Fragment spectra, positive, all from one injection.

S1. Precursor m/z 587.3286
87.045(32%) C4H7O2+
89.060(72%) C4H9O2+
99.044(27%) C5H7O2+
111.045(28%) C6H7O2+
125.061(18%) C7H9O2+
129.055(9%) C6H9O3+
131.070(13%) C6H11O3+
133.086(100%) C6H13O3+
134.090(7%)
137.060(8%) C8H9O2+
155.071(48%) C8H11O3+
156.072(7%)
173.083(16%) C8H13O4+
175.095(10%)
177.112(30%) C8H17O4+
178.116(6%)
199.097(12%) C10H15O4+
243.125(8%) C12H19O5+
287.150(11%) C14H23O6+
305.164(6%)
585.289(40%)
587.328(12%) precursor
Ion formula probably C26H51O14+. (p = 0.65). RT 202 s.
Ranked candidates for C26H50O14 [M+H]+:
OCCOCCOCCOCCOCCOC1COC2C(OCCOCCOCCOCCOCCO)COC12 (in silico) 8%
O=C(CCCCC(=O)OCCOCCOCCOCCOCCO)OCCOCCOCCOCCOCCO (in silico) 5%
other 87%

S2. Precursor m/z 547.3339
87.044(10%) C4H7O2+
89.060(89%) C4H9O2+ (*CCOCCO)
90.064(6%)
107.070(3%)
117.092(5%) C6H13O2+
131.070(5%) C6H11O3+
133.057(2%)
133.086(100%) C6H13O3+ (*CCOCCOCCO)
134.089(4%)
177.112(32%) C8H17O4+ (*CCOCCOCCOCCO)
178.117(4%)
221.139(4%)
283.178(2%)
365.102(3%)
547.329(3%) precursor
Likely dodecaethylene glycol, OCCOCCOCCOCCOCCOCCOCCOCCOCCOCCOCCOCCO (C24H50O13, [M+H]+). Class: Organooxygen compounds. (p = 0.83). RT 204 s.
Ranked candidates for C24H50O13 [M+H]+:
dodecaethylene glycol, OCCOCCOCCOCCOCCOCCOCCOCCOCCOCCOCCOCCO 83%
other 17%

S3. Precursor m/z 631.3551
87.044(28%) C4H7O2+
89.060(52%) C4H9O2+
99.045(23%) C5H7O2+
111.045(25%) C6H7O2+
125.059(12%) C7H9O2+
129.055(10%) C6H9O3+
131.072(8%) C6H11O3+
133.086(100%) C6H13O3+
134.090(7%)
137.059(7%) C8H9O2+
155.070(42%) C8H11O3+
173.082(16%) C8H13O4+
175.097(8%) C8H15O4+
177.113(34%) C8H17O4+
195.124(8%) C8H19O5+
199.097(12%) C10H15O4+
221.139(6%) C10H21O5+
239.151(9%) C10H23O6+
261.135(7%) C12H21O6+
287.150(9%) C14H23O6+
305.161(9%) C14H25O7+
631.352(16%) precursor
C28H55O15+; most likely C28H54O15 as [M+H]+. No structure assigned. (p = 0.75). RT 205 s.
Ranked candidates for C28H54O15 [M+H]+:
OCCOCCOCCOCCOCCOCCOC1COC2C(OCCOCCOCCOCCOCCO)COC12 (in silico) 5%
O=C(O)CCCCC(=O)OCCOCCOCCOCCOCCOCCOCCOCCOCCOCCOCCO 4%
O=C(CCCCC(=O)OCCOCCOCCOCCOCCOCCO)OCCOCCOCCOCCOCCO (in silico) 3%
other 88%

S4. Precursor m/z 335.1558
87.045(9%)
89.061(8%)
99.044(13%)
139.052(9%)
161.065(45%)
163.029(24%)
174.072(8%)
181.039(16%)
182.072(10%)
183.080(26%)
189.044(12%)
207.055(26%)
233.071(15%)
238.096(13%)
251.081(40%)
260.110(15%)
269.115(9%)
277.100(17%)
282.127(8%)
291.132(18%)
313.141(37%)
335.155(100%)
Likely metal adduct ion. (p = 0.70). RT 206 s.

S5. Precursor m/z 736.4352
87.044(17%) C4H7O2+
89.060(49%) C4H9O2+
99.045(11%) C5H7O2+
111.045(16%) C6H7O2+
125.060(8%) C7H9O2+
129.055(7%) C6H9O3+
131.071(12%) C6H11O3+
133.087(100%) C6H13O3+
134.090(10%)
155.071(35%) C8H11O3+
173.081(10%) C8H13O4+
175.097(10%) C8H15O4+
177.113(47%) C8H17O4+
199.097(9%) C10H15O4+
221.139(9%) C10H21O5+
261.133(9%) C12H21O6+
287.150(8%) C14H23O6+
305.160(8%) C14H25O7+
349.188(7%) C16H29O8+
719.408(49%) C32H63O17+
720.411(19%)
736.433(25%) precursor
Ion formula probably C32H66NO17+. (p = 0.56). RT 215 s.

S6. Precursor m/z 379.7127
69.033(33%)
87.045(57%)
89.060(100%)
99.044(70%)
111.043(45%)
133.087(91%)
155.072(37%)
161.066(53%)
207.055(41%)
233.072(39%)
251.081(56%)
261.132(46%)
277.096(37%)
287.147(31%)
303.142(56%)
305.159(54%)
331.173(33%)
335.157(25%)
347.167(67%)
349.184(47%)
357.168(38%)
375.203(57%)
By mass alone: 89.060 C4H9O2+, 87.045 C4H7O2+. Often a marker: 89.060 (polyethylene glycol unit); isomers are possible. RT 216 s.

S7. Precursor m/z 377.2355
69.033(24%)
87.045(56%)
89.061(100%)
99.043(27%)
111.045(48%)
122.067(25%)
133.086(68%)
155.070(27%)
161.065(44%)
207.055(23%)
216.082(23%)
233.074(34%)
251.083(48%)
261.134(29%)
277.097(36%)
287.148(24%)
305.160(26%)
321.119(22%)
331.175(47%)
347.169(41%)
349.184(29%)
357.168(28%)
By mass alone: 89.061 C4H9O2+, 87.045 C4H7O2+. Often a marker: 89.061 (polyethylene glycol unit); isomers are possible. RT 216 s.

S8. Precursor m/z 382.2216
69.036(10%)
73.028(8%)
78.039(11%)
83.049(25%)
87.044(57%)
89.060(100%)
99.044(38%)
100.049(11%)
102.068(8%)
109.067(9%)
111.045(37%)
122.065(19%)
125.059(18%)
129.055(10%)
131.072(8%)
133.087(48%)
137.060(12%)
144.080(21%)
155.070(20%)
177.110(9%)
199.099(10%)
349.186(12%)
By mass alone: 89.060 C4H9O2+, 87.044 C4H7O2+, 73.028 C3H5O2+. Often a marker: 89.060 (polyethylene glycol unit); isomers are possible. RT 220 s.

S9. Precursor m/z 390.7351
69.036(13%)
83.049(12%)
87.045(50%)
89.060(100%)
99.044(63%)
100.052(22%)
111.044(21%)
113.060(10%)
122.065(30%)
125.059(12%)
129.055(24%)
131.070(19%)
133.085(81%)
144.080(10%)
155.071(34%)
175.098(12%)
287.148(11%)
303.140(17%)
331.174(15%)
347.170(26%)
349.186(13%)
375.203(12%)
By mass alone: 89.060 C4H9O2+, 87.045 C4H7O2+. Often a marker: 89.060 (polyethylene glycol unit); isomers are possible. RT 220 s.

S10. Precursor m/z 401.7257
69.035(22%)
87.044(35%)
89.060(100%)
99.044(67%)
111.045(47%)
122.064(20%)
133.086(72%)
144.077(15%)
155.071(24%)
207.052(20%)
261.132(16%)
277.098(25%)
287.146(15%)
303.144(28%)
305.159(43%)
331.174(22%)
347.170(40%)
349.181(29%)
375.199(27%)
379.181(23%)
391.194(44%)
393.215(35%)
By mass alone: 89.060 C4H9O2+, 87.044 C4H7O2+, 69.035 C4H5O+. Often a marker: 89.060 (polyethylene glycol unit); isomers are possible. RT 220 s.

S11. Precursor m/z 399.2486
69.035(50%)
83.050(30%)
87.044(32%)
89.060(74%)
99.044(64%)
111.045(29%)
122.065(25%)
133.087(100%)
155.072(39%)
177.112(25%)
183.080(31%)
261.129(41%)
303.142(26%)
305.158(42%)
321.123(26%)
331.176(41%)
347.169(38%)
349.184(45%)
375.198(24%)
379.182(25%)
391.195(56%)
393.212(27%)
By mass alone: 89.060 C4H9O2+, 87.044 C4H7O2+. Often a marker: 89.060 (polyethylene glycol unit); isomers are possible. RT 220 s.

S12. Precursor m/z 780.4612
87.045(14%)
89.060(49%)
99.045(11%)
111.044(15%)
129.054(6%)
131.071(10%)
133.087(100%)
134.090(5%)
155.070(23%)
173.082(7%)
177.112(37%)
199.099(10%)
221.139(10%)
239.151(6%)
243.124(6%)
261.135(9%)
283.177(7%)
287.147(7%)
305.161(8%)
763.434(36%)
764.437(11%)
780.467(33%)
Mass differences fit NH3 to 763.434. By mass alone: 89.060 C4H9O2+, 87.045 C4H7O2+. Often a marker: 89.060 (polyethylene glycol unit); isomers are possible. RT 221 s.

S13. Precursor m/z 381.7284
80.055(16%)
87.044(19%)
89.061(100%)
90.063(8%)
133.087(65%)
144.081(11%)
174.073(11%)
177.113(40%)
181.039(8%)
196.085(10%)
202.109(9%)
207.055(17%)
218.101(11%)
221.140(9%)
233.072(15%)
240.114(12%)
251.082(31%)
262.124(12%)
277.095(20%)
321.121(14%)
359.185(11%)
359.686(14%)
By mass alone: 89.061 C4H9O2+, 87.044 C4H7O2+. Often a marker: 89.061 (polyethylene glycol unit); isomers are possible. RT 222 s.

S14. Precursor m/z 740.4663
87.045(10%) C4H7O2+
88.051(3%)
89.060(54%) C4H9O2+
90.064(3%)
131.072(7%) C6H11O3+
133.086(100%) C6H13O3+
134.089(4%)
155.070(2%)
175.097(5%) C8H15O4+
177.113(48%) C8H17O4+
178.114(3%)
219.122(5%) C10H19O5+
221.138(12%) C10H21O5+
222.141(3%)
265.165(3%)
309.198(3%)
365.105(2%)
679.413(2%)
723.437(22%) C32H67O17+
724.440(8%)
725.446(2%)
740.464(27%) precursor
[M+NH4]+ of C32H66O17; best candidate, uncertain: HO-PEG16-OH, OCCOCCOCCOCCOCCOCCOCCOCCOCCOCCOCCOCCOCCOCCOCCOCCO. Class: Organooxygen compounds. (p = 0.69). RT 222 s.
Ranked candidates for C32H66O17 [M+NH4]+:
HO-PEG16-OH, OCCOCCOCCOCCOCCOCCOCCOCCOCCOCCOCCOCCOCCOCCOCCOCCO 69%
other 31%

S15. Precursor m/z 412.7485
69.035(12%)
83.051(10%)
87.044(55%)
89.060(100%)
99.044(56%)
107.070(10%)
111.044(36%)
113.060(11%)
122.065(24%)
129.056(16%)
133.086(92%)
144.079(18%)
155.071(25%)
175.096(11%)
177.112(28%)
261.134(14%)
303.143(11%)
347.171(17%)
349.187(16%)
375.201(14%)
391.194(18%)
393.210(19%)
By mass alone: 107.070 C4H11O3+, 89.060 C4H9O2+, 87.044 C4H7O2+, 83.051 C5H7O+. Often a marker: 89.060 (polyethylene glycol unit); isomers are possible. RT 223 s.

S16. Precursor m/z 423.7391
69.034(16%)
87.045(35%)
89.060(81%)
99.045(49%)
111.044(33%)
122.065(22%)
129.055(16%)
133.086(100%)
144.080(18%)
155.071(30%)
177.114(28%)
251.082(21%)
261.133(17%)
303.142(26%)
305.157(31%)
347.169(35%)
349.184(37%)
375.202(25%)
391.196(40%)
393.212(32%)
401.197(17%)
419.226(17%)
By mass alone: 89.060 C4H9O2+, 87.045 C4H7O2+. Often a marker: 89.060 (polyethylene glycol unit); isomers are possible. RT 223 s.

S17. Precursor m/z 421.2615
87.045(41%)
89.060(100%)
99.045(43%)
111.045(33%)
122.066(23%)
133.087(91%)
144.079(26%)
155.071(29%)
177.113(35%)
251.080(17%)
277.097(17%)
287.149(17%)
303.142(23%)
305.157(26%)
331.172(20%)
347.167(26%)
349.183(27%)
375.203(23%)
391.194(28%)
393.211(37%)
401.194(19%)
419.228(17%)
By mass alone: 89.060 C4H9O2+, 87.045 C4H7O2+. Often a marker: 89.060 (polyethylene glycol unit); isomers are possible. RT 224 s.

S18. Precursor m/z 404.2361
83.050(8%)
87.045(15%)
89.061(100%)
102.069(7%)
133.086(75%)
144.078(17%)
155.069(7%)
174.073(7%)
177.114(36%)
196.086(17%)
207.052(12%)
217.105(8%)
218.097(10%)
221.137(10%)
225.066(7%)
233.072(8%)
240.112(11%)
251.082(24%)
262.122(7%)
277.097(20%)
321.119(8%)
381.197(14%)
By mass alone: 89.061 C4H9O2+, 87.045 C4H7O2+. Often a marker: 89.061 (polyethylene glycol unit); isomers are possible. RT 225 s.

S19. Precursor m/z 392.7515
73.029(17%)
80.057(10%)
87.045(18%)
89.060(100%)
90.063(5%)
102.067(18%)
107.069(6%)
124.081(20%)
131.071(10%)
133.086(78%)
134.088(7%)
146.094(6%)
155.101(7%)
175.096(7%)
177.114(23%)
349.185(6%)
By mass alone: 107.069 C4H11O3+, 89.060 C4H9O2+, 87.045 C4H7O2+, 73.029 C3H5O2+. Often a marker: 89.060 (polyethylene glycol unit); isomers are possible. RT 225 s.

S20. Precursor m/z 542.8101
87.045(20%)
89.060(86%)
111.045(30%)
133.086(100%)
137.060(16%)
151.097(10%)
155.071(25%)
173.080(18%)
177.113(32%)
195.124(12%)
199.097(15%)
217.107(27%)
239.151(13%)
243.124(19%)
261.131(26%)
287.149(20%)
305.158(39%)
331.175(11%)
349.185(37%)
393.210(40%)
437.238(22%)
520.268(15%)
By mass alone: 89.060 C4H9O2+, 87.045 C4H7O2+. Often a marker: 89.060 (polyethylene glycol unit); isomers are possible. RT 226 s.

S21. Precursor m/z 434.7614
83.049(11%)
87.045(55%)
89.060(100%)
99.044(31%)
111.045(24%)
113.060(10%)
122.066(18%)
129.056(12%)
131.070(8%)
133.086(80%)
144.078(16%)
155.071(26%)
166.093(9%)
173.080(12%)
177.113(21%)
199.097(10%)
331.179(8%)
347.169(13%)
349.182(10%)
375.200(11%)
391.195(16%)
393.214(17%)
By mass alone: 89.060 C4H9O2+, 87.045 C4H7O2+. Often a marker: 89.060 (polyethylene glycol unit); isomers are possible. RT 226 s.

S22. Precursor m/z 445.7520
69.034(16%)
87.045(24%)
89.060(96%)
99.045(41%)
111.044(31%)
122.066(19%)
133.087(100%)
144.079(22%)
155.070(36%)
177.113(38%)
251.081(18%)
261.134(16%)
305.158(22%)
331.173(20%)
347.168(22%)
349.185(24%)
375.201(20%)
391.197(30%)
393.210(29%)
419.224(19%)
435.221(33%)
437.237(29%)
By mass alone: 89.060 C4H9O2+, 87.045 C4H7O2+. Often a marker: 89.060 (polyethylene glycol unit); isomers are possible. RT 227 s.

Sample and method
Source given for the study: food metagenome
MS platform: maXis
Preparation in this study: Foods extracted in ethanol; C18 reversed-phase UHPLC on a Bruker maXis Impact, positive polarity LC-MS/MS.
Study design: Untargeted LC-MS/MS metabolomics of simple and complex foods extracted in ethanol, part of a global food survey (plate 1). Samples were run at different dilutions alongside solvent blanks and standard mixes.
Method: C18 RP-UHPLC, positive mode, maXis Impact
Dose: 1x dilution
Material: food
Extract: ethanol
Study: FOOD Project - Plate 1
Tags: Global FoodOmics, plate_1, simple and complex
